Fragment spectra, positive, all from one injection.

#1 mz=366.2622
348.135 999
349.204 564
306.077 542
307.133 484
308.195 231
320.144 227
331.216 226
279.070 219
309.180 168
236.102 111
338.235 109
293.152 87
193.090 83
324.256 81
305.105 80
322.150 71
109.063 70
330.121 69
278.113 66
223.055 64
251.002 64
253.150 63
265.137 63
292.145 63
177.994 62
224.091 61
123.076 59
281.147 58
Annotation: Ion formula probably C21H36NO4+. A better scan would help confirm this. Much of the strong signal is not assigned to this ion. Elutes at 1920 s.

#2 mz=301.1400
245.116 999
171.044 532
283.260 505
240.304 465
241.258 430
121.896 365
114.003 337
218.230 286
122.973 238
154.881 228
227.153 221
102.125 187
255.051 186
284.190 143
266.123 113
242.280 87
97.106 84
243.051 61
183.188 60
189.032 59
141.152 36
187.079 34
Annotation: Ion formula probably C16H22NaO4+. A better scan would help confirm this. Elutes at 1921 s.

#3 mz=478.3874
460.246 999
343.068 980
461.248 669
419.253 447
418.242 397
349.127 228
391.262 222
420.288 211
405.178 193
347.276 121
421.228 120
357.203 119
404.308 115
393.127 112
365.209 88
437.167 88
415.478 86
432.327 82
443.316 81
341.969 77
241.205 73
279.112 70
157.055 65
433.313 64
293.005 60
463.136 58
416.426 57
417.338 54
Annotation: Ion formula probably C29H52NO4+. A better scan would help confirm this. Much of the strong signal is not assigned to this ion. Elutes at 1926 s.

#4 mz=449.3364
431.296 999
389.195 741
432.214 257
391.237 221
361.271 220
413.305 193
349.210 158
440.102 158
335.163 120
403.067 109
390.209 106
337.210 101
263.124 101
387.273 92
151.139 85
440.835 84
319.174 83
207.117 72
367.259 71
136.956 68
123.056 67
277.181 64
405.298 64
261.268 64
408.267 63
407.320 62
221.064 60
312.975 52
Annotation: Ion formula probably C26H45N2O4+. A better scan would help confirm this. Much of the strong signal is not assigned to this ion. Elutes at 1933 s.

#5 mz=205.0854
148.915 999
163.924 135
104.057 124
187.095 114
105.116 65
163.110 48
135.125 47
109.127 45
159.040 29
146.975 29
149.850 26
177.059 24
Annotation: Ion formula probably C12H13O3+. A better scan would help confirm this. Much of the strong signal is not assigned to this ion. Elutes at 1935 s.

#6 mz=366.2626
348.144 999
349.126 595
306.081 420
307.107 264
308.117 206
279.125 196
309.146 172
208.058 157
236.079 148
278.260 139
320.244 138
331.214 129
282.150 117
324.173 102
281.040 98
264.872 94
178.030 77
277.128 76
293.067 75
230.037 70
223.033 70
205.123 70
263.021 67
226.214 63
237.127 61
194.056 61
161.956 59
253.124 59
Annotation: Ion formula probably C21H36NO4+. Much of the strong signal is not assigned to this ion. Elutes at 1944 s.

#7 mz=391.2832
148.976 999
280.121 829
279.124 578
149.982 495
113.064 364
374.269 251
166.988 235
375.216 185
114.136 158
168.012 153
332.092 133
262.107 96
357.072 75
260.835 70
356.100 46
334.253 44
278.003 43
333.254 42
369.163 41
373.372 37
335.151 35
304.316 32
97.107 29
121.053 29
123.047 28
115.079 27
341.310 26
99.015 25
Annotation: Ion formula probably C24H39O4+. Much of the strong signal is not assigned to this ion. Elutes at 1945 s.

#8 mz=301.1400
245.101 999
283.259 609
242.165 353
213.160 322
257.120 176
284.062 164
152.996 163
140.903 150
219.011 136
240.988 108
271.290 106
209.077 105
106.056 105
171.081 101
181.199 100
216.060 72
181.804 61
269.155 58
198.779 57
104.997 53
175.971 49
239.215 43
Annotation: Ion formula probably C16H22NaO4+. A better scan would help confirm this. Elutes at 1961 s.

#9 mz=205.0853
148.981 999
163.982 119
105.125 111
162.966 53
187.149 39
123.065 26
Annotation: Ion formula probably C12H13O3+. A better scan would help confirm this. Much of the strong signal is not assigned to this ion. Elutes at 1962 s.

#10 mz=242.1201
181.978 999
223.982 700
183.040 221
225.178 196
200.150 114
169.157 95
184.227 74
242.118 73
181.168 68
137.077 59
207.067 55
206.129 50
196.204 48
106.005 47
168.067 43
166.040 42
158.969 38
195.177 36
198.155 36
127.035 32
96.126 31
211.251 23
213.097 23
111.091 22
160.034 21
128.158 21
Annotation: Ion formula probably C12H20NO2S+. A better scan would help confirm this. Much of the strong signal is not assigned to this ion. Elutes at 1964 s.

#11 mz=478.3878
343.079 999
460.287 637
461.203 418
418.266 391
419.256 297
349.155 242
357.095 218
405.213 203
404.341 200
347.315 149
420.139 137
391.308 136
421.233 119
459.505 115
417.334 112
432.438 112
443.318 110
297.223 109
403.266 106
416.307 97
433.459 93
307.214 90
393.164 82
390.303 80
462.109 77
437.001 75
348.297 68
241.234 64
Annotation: Ion formula probably C29H52NO4+. Much of the strong signal is not assigned to this ion. Elutes at 1969 s.

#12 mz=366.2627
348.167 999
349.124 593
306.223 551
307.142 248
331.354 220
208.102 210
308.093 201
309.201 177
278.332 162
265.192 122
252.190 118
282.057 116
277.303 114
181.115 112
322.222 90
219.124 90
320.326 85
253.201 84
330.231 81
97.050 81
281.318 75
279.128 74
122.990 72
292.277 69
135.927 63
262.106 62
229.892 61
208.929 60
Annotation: Ion formula probably C21H36NO4+. A better scan would help confirm this. Much of the strong signal is not assigned to this ion. Elutes at 1973 s.

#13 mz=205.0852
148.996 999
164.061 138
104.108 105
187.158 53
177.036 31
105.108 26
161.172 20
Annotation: Composition C12H13O3+; not identified further. A better scan would help confirm this. Much of the strong signal is not assigned to this ion. Elutes at 1989 s.

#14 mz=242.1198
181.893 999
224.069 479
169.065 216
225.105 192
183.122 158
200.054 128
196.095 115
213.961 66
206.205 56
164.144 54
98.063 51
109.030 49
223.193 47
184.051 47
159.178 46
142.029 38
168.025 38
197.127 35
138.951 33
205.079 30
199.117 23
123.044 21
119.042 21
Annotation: Ion formula probably C12H20NO2S+. A better scan would help confirm this. Much of the strong signal is not assigned to this ion. Elutes at 1991 s.

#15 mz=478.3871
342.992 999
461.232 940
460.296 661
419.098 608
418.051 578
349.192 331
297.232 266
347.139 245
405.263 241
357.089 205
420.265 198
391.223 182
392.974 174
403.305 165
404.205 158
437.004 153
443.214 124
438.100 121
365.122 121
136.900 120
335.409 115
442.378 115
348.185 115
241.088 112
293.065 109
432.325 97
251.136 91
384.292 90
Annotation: Ion formula probably C29H52NO4+. A better scan would help confirm this. Much of the strong signal is not assigned to this ion. Elutes at 1996 s.

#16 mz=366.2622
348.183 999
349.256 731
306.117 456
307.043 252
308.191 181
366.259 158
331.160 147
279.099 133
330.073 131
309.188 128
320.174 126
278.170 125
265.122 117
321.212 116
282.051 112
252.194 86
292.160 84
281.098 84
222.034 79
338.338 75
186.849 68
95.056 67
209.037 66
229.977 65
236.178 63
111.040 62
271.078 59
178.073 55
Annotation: Ion formula probably C21H36NO4+. A better scan would help confirm this. Much of the strong signal is not assigned to this ion. Elutes at 1998 s.

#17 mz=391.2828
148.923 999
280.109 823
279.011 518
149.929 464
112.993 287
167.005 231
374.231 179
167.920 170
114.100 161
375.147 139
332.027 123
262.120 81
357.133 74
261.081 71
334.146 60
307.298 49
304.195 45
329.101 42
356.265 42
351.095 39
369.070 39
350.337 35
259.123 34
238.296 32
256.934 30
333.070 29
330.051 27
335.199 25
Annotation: Ion formula probably C24H39O4+. A better scan would help confirm this. Much of the strong signal is not assigned to this ion. Elutes at 1999 s.

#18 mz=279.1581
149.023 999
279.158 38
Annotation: C16H23O4+; most likely C16H22O4 as [M+H]+. No structure assigned. Class: Benzene and substituted derivatives. Elutes at 2002 s.
Fragment ions: 149.023 C8H5O3+ | 279.158 C16H23O4+ precursor
Ranked candidates for C16H22O4 [M+H]+: Dibutyl phthalate, CCCCOC(=O)c1ccccc1C(=O)OCCCC, p=0.27 | Diisobutyl phthalate, CC(C)COC(=O)c1ccccc1C(=O)OCC(C)C, p=0.07 | Octyl hydrogen phthalate, CCCCCCCCOC(=O)c1ccccc1C(=O)O, p=0.06 | none of these, p=0.60

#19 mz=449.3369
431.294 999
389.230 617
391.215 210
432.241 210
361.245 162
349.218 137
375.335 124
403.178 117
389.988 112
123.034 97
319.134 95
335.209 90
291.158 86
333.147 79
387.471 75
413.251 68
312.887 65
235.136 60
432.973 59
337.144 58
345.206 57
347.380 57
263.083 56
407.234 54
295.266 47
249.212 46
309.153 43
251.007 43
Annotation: Ion formula probably C26H45N2O4+. A better scan would help confirm this. Much of the strong signal is not assigned to this ion. Elutes at 2014 s.

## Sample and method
MS platform: LTQ Velos ETD
Run type: pooled QC
Method: LC-MS/MS lipidomics positive mode
Dataset: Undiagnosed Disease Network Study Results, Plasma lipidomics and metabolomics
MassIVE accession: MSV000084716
